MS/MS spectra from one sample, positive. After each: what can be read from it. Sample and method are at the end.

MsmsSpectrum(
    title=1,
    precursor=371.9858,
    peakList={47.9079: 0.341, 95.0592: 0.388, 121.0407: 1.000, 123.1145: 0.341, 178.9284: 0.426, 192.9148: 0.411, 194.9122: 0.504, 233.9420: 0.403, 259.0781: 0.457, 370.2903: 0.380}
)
The ion is C13H11ClN3O4S2+. Much of the strong signal is not assigned to this ion. Elutes at 248 s.

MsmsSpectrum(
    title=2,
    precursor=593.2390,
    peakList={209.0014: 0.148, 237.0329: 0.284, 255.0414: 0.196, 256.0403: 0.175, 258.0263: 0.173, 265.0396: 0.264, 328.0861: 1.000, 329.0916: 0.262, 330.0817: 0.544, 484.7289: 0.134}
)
Best ion formula, uncertain: C32H34N4NaO6+. This ion alone may not settle the call. (p = 0.51). Elutes at 228 s.
Assigned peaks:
  330.0817 C17H13N3NaO3+

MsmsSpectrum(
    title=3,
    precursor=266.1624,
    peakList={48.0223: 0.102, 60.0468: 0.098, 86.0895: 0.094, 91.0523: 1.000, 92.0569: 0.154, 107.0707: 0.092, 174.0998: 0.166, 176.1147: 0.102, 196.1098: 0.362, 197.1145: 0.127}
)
[M+H]+ of C17H19N3; a weak lead is antazoline, c1ccc(CN(CC2=NCCN2)c2ccccc2)cc1 or something close to it. (p = 0.55). Elutes at 207 s.
Candidates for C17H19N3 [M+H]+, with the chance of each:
  antazoline, c1ccc(CN(CC2=NCCN2)c2ccccc2)cc1 0.34
  something else 0.66
Assigned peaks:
  196.1098 C14H14N+
  91.0523 C7H7+

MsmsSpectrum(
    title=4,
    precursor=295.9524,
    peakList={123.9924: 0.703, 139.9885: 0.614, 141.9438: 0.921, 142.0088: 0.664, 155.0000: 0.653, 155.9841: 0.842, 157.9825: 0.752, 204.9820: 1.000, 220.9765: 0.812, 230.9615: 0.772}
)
Best ion formula, uncertain: C7H7ClN3O4S2+. (p = 0.90). Elutes at 160 s.
Assigned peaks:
  230.9615 C7H4ClN2O3S+
  220.9765 C6H6ClN2O3S+
  204.9820 C6H6ClN2O2S+
  155.0000 C6H4ClN2O+
  139.9885 C6H3ClNO+

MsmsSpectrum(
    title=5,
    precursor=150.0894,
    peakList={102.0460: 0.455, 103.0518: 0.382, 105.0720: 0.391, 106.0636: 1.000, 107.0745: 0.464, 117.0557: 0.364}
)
[M+H]+ of C9H11NO; best candidate, uncertain: N-(2,4-Dimethylphenyl)formamide, Cc1ccc(NC=O)c(C)c1. (p = 0.69). Elutes at 226 s.
Assigned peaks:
  106.0636 C7H8N+

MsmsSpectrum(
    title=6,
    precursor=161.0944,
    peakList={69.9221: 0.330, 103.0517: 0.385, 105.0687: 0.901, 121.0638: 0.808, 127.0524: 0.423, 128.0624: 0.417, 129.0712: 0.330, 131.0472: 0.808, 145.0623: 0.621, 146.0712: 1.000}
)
Best ion formula, uncertain: C11H13O+. (p = 0.51). Elutes at 360 s.
Assigned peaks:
  131.0472 C9H7O+
  129.0712 C10H9+
  127.0524 C10H7+
  121.0638 C8H9O+
  105.0687 C8H9+

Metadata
MS platform: maXis
Study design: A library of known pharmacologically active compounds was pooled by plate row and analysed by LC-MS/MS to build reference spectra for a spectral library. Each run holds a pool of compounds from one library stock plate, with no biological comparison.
Extract: methanol
Dose: 10 µM
Run type: standard
Project: NIH Pharmacologically Active Library
